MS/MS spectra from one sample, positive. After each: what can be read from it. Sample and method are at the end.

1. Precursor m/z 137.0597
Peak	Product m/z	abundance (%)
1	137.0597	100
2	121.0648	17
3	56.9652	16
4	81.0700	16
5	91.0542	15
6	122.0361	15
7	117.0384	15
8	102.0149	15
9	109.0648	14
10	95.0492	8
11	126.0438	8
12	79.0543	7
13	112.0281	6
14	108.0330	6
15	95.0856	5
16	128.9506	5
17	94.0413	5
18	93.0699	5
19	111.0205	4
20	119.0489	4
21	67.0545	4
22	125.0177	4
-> Losses from the precursor: CO to 109.0648, C2H2O to 95.0492, CO2 to 93.0699, CH2O2 to 91.0542. Small ions: 121.0648 C8H9O+, 109.0648 C7H9O+, 95.0492 C6H7O+, 93.0699 C7H9+, 91.0542 C7H7+, 81.0700 C6H9+, 79.0543 C6H7+, 67.0545 C5H7+. Observed at 0.5 min.

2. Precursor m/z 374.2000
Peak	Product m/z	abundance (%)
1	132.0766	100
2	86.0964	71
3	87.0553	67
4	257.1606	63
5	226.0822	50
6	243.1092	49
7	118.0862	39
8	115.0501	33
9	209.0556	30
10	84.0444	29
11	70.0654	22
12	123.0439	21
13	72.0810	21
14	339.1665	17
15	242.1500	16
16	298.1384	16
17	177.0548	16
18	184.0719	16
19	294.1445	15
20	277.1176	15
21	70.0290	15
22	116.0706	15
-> Small ions: 123.0439 C7H7O2+, 118.0862 C5H12NO2+, 116.0706 C5H10NO2+, 115.0501 C4H7N2O2+, 87.0553 C3H7N2O+, 86.0964 C5H12N+, 84.0444 C4H6NO+, 72.0810 C4H10N+, 70.0654 C4H8N+, 70.0290 C3H4NO+. Observed at 0.6 min.

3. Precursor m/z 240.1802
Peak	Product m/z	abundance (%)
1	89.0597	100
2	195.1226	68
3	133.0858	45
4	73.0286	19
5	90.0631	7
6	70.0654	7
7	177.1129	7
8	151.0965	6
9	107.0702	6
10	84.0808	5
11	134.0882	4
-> [M+NH4]+ of C10H22O5; best candidate, uncertain: 3,6,9,12-Tetraoxatetradecan-1-ol, CCOCCOCCOCCOCCO. Likely class: Organooxygen compounds. (p = 0.52). Observed at 0.6 min.
Assigned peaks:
  73.0286 C3H5O2+ (C7H21NO3 lost)
  89.0597 C4H9O2+ (C6H17NO3 lost)
  107.0702 C4H11O3+ (C6H15NO2 lost)
  151.0965 C6H15O4+ (C4H11NO lost)
  177.1129 C8H17O4+ (C2H9NO lost)
  195.1226 C8H19O5+ (C2H7N lost)
Possible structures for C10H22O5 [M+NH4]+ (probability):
  3,6,9,12-Tetraoxatetradecan-1-ol, CCOCCOCCOCCOCCO: 0.52
  none of these: 0.48

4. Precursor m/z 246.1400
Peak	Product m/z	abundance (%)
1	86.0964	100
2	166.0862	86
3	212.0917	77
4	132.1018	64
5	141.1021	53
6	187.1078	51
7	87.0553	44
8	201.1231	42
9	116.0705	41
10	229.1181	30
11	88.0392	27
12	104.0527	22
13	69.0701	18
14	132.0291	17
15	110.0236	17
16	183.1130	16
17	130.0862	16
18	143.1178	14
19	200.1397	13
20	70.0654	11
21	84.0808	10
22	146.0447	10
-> Small ions: 143.1178 C7H15N2O+, 87.0553 C3H7N2O+. Observed at 0.6 min.

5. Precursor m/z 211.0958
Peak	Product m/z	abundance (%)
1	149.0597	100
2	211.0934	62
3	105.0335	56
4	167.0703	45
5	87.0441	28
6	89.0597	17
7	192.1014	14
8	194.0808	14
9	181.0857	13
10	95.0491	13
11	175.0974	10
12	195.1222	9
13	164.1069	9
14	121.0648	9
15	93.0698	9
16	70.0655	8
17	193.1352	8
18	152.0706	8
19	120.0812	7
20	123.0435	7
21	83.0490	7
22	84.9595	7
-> Losses from the precursor: CH2O to 181.0857. Ranked ion formulas (unconfirmed): C11H15O4+ 0.79. If right, neutral C11H14O4, [M+H]+. Under C11H15O4+: fragment formulas: 181.0857 C10H13O3+, 167.0703 C9H11O3+, 149.0597 C9H9O2+, 123.0435 C7H7O2+, 121.0648 C8H9O+, 105.0335 C7H5O+, 95.0491 C6H7O+, 93.0698 C7H9+, 89.0597 C4H9O2+, 87.0441 C4H7O2+, 83.0490 C5H7O+. Observed at 0.6 min.

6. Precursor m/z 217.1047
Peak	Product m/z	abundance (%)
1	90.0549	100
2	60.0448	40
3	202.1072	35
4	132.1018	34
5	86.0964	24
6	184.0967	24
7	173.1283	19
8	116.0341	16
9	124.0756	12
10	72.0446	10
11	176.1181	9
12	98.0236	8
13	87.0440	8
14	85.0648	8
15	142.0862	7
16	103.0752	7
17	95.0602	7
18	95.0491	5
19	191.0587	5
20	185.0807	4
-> Ion formula probably C9H14N4NaO+. A better scan would help confirm this. Observed at 0.6 min.

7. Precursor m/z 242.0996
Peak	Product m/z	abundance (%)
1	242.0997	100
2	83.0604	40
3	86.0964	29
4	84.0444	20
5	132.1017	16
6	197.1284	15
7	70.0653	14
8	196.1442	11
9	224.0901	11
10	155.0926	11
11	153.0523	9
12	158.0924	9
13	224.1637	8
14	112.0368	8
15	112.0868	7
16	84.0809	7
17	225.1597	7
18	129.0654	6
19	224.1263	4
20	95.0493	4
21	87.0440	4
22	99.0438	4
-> Ion formula C9H17NNaO5+; adduct and structure open. (p = 0.99). Observed at 0.6 min.
Assigned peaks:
  70.0653 C4H8N+ (C5H9NaO5 lost)
  84.0444 C4H6NO+ (C5H11NaO4 lost)
  84.0809 C5H10N+ (C4H7NaO5 lost)
  86.0964 C5H12N+ (C4H5NaO5 lost)
  87.0440 C4H7O2+ (C5H10NNaO3 lost)
  95.0493 C6H7O+ (C3H10NNaO4 lost)
  99.0438 C5H7O2+ (C4H10NNaO3 lost)
  112.0368 C3H7NNaO2+ (C6H10O3 lost)
  132.1017 C6H14NO2+ (C3H3NaO3 lost)
  153.0523 C6H10NaO3+ (C3H7NO2 lost)
  224.0901 C9H15NNaO4+ (H2O lost)
  242.0997 C9H17NNaO5+ (precursor)

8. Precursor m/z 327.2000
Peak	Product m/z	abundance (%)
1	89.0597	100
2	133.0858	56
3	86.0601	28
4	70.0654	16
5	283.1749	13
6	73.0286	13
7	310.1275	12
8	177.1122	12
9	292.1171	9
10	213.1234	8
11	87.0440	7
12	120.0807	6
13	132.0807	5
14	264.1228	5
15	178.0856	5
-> Small ions: 133.0858 C6H13O3+, 120.0807 C8H10N+, 89.0597 C4H9O2+, 87.0440 C4H7O2+, 86.0601 C4H8NO+, 73.0286 C3H5O2+, 70.0654 C4H8N+. Observed at 0.6 min.

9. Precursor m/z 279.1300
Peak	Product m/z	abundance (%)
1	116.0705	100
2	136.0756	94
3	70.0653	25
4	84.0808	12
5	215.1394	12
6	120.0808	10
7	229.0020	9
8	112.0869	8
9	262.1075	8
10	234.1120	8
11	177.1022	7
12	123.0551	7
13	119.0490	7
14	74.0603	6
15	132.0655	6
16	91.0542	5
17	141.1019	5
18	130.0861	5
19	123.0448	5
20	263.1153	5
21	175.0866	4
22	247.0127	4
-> Small ions: 136.0756 C8H10NO+, 132.0655 C5H10NO3+, 120.0808 C8H10N+, 116.0705 C5H10NO2+, 112.0869 C5H10N3+, 91.0542 C7H7+, 84.0808 C5H10N+, 74.0603 C3H8NO+, 70.0653 C4H8N+. Ranked ion formulas (unconfirmed): C9H19N4O6+ 0.16. Observed at 0.6 min.

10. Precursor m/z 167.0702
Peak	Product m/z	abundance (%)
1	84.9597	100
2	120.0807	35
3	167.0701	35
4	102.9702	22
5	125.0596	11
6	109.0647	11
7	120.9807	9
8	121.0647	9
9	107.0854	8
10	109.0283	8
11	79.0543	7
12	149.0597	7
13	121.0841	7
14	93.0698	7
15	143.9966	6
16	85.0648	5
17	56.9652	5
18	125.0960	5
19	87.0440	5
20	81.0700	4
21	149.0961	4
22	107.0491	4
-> Losses from the precursor: C2H2O to 125.0596. Small ions: 125.0596 C7H9O2+, 121.0647 C8H9O+, 109.0647 C7H9O+, 109.0283 C6H5O2+, 107.0854 C8H11+, 93.0698 C7H9+, 79.0543 C6H7+. Observed at 0.6 min.

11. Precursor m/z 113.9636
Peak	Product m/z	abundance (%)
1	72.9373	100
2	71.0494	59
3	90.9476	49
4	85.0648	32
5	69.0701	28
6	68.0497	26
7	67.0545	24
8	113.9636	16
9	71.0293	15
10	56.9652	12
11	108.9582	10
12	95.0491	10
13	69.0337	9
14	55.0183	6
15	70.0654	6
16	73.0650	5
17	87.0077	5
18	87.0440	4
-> Probably not a sample metabolite as such: iron adduct ion, FeC2H4NO+. A better scan would help confirm this. (p = 0.84). Observed at 0.6 min.

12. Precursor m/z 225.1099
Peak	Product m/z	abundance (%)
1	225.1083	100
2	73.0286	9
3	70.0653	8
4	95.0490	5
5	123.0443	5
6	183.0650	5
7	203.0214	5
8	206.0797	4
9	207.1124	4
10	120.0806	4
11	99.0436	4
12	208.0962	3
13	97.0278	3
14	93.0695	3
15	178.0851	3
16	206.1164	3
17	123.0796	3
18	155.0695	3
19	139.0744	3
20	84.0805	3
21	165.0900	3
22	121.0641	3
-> Losses from the precursor: C2H4O2 to 165.0900. Small ions: 120.0806 C8H10N+, 93.0695 C7H9+, 84.0805 C5H10N+, 73.0286 C3H5O2+, 70.0653 C4H8N+. Observed at 0.6 min.

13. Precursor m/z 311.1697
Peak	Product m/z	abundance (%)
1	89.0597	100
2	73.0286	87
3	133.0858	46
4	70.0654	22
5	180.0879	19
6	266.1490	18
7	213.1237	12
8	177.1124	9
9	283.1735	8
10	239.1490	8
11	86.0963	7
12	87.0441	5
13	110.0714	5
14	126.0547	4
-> Losses from the precursor: CH3NO to 266.1490. Small ions: 133.0858 C6H13O3+, 89.0597 C4H9O2+, 86.0963 C5H12N+, 73.0286 C3H5O2+, 70.0654 C4H8N+. Observed at 0.7 min.

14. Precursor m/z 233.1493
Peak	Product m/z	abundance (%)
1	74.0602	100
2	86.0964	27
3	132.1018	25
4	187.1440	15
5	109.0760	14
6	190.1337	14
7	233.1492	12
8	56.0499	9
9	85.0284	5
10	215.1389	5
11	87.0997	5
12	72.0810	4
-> Ion C10H21N2O4+, likely [M+H]+ of C10H20N2O4; structure open. Likely class: Carboxylic acids and derivatives. (p = 0.96). Observed at 0.7 min.
Assigned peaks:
  56.0499 C3H6N+ (C7H15NO4 lost)
  72.0810 C4H10N+ (C6H11NO4 lost)
  74.0602 C3H8NO+ (C7H13NO3 lost)
  85.0284 C4H5O2+ (C6H16N2O2 lost)
  86.0964 C5H12N+ (C5H9NO4 lost)
  109.0760 C6H9N2+ (C4H12O4 lost)
  132.1018 C6H14NO2+ (C4H7NO2 lost)
  187.1440 C9H19N2O2+ (CH2O2 lost)
  215.1389 C10H19N2O3+ (H2O lost)
  233.1492 C10H21N2O4+ (precursor)
Possible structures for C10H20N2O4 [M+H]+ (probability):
  Threonylleucine, CC(C)CC(NC(=O)C(N)C(C)O)C(=O)O: 0.30
  Thr-Ile, CCC(C)C(NC(=O)C(N)C(C)O)C(=O)O: 0.10
  none of these: 0.60

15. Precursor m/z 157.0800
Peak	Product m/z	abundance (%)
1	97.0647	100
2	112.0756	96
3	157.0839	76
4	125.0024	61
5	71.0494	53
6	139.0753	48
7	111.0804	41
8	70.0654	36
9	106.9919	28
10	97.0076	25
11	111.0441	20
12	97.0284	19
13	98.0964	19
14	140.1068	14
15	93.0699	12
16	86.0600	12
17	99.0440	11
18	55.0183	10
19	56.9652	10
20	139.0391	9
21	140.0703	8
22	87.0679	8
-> Small ions: 98.0964 C6H12N+, 93.0699 C7H9+, 70.0654 C4H8N+. Observed at 0.7 min.

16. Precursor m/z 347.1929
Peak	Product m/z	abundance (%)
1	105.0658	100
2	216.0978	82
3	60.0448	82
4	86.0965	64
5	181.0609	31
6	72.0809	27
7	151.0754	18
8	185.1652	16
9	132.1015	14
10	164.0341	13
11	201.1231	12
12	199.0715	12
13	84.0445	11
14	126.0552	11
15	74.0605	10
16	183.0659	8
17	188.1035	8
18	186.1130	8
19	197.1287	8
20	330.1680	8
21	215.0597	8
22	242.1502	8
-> Tentatively Ser-Gln-Ile, CCC(C)C(NC(=O)C(CCC(N)=O)NC(=O)C(N)CO)C(=O)O or a related isomer (C14H26N4O6, [M+H]+). Likely class: Carboxylic acids and derivatives. (p = 0.52). Observed at 0.7 min.
Assigned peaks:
  60.0448 C2H6NO+
  72.0809 C4H10N+
  74.0605 C3H8NO+
  84.0445 C4H6NO+
  86.0965 C5H12N+
  105.0658 C3H9N2O2+
  126.0552 C6H8NO2+
  132.1015 C6H14NO2+
  151.0754 C9H11O2+ (C5H16N4O4 lost)
  164.0341 C8H6NO3+ (C6H21N3O3 lost)
  181.0609 C8H9N2O3+ (C6H18N2O3 lost)
  185.1652 C10H21N2O+ (C4H6N2O5 lost)
  186.1130 C9H16NO3+ (C5H11N3O3 lost)
  188.1035 C7H14N3O3+ (C7H13NO3 lost)
  197.1287 C10H17N2O2+ (C4H10N2O4 lost)
  199.0715 C8H11N2O4+ (C6H16N2O2 lost)
  201.1231 C9H17N2O3+ (C5H10N2O3 lost)
  216.0978 C8H14N3O4+ (C6H13NO2 lost)
  242.1502 C11H20N3O3+ (C3H7NO3 lost)
Possible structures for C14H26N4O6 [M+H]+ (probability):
  Ser-Gln-Ile, CCC(C)C(NC(=O)C(CCC(N)=O)NC(=O)C(N)CO)C(=O)O: 0.13
  Ser-Gln-Leu, CC(C)CC(NC(=O)C(CCC(N)=O)NC(=O)C(N)CO)C(=O)O: 0.10
  none of these: 0.77

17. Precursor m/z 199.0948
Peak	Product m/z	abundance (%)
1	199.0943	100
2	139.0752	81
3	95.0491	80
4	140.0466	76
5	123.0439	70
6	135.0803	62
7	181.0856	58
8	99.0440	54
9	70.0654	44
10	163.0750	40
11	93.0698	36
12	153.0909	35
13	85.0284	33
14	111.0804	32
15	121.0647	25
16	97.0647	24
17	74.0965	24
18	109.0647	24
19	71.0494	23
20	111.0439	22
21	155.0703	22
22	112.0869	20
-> Losses from the precursor: H2O to 181.0856, 2 H2O to 163.0750. Small ions: 155.0703 C8H11O3+, 111.0804 C7H11O+, 109.0647 C7H9O+, 99.0440 C5H7O2+, 97.0647 C6H9O+, 95.0491 C6H7O+, 93.0698 C7H9+, 85.0284 C4H5O2+, 71.0494 C4H7O+, 70.0654 C4H8N+. Observed at 0.7 min.

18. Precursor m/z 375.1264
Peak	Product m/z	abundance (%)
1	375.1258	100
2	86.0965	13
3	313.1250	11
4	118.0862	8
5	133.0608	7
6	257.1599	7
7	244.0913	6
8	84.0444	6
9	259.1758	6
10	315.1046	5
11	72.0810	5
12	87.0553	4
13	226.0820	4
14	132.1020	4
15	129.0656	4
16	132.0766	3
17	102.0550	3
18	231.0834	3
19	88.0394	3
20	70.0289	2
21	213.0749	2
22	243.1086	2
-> Losses from the precursor: C2H4O2 to 315.1046, C6H10O5 to 213.0749. Small ions: 132.1020 C6H14NO2+, 129.0656 C5H9N2O2+, 118.0862 C5H12NO2+, 102.0550 C4H8NO2+, 88.0394 C3H6NO2+, 87.0553 C3H7N2O+, 86.0965 C5H12N+, 84.0444 C4H6NO+, 72.0810 C4H10N+, 70.0289 C3H4NO+. Observed at 0.7 min.

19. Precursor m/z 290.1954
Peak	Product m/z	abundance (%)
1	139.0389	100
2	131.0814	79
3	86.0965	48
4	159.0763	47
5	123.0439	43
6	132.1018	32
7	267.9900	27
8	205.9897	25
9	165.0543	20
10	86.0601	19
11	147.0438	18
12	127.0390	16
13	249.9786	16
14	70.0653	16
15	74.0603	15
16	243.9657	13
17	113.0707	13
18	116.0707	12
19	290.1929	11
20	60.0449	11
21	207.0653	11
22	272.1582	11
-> Ion formula probably C14H28NO5+. This ion alone may not settle the call. (p = 0.53). Observed at 0.7 min.
Assigned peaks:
  60.0449 C2H6NO+
  70.0653 C4H8N+
  74.0603 C3H8NO+
  86.0601 C4H8NO+
  86.0965 C5H12N+
  116.0707 C5H10NO2+ (C9H18O3 lost)
  123.0439 C7H7O2+ (C7H21NO3 lost)
  127.0390 C6H7O3+ (C8H21NO2 lost)
  132.1018 C6H14NO2+ (C8H14O3 lost)
  139.0389 C7H7O3+ (C7H21NO2 lost)
  147.0438 C9H7O2+ (C5H21NO3 lost)
  290.1929 C14H28NO5+ (precursor)

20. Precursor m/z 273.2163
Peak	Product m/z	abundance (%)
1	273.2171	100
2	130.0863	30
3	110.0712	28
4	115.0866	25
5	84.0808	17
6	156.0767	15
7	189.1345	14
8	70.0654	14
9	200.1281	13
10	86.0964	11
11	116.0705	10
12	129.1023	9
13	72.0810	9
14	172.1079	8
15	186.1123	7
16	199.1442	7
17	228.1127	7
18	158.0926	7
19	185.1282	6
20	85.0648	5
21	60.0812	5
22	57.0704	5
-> Ion formula probably C14H29N2O3+. Likely class: Carboxylic acids and derivatives. A better scan would help confirm this. (p = 0.86). Observed at 0.7 min.
Assigned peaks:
  57.0704 C4H9+
  60.0812 C3H10N+
  70.0654 C4H8N+
  72.0810 C4H10N+
  84.0808 C5H10N+ (C9H19NO3 lost)
  85.0648 C5H9O+ (C9H20N2O2 lost)
  86.0964 C5H12N+ (C9H17NO3 lost)
  115.0866 C5H11N2O+ (C9H18O2 lost)
  116.0705 C5H10NO2+ (C9H19NO lost)
  129.1023 C6H13N2O+ (C8H16O2 lost)
  130.0863 C6H12NO2+ (C8H17NO lost)
  185.1282 C9H17N2O2+ (C5H12O lost)
  186.1123 C9H16NO3+ (C5H13N lost)
  199.1442 C10H19N2O2+ (C4H10O lost)
  200.1281 C10H18NO3+ (C4H11N lost)
  273.2171 C14H29N2O3+ (precursor)

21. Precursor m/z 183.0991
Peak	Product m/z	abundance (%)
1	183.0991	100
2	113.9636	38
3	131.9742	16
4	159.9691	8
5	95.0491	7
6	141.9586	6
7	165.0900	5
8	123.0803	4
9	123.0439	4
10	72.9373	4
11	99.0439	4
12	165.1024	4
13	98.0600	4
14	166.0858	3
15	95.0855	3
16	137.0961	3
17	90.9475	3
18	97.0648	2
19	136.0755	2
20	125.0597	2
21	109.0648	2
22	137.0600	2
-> Ion formula probably C6H11N6O+. A better scan would help confirm this. Observed at 0.8 min.

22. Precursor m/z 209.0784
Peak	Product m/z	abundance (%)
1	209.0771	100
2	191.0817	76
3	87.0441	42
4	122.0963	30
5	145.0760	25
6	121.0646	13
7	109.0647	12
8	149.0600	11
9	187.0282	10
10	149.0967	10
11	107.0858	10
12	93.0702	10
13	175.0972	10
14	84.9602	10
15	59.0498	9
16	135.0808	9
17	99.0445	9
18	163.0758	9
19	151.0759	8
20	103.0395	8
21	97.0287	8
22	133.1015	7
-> Ion formula probably C9H14NaO4+. A better scan would help confirm this. Observed at 0.8 min.

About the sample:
Source given for the study: environmental samples
MS platform: Q Exactive
Preparation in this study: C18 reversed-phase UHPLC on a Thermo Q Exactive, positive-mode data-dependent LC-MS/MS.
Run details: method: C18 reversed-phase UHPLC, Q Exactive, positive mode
Title: EMP 500 Metabolomics
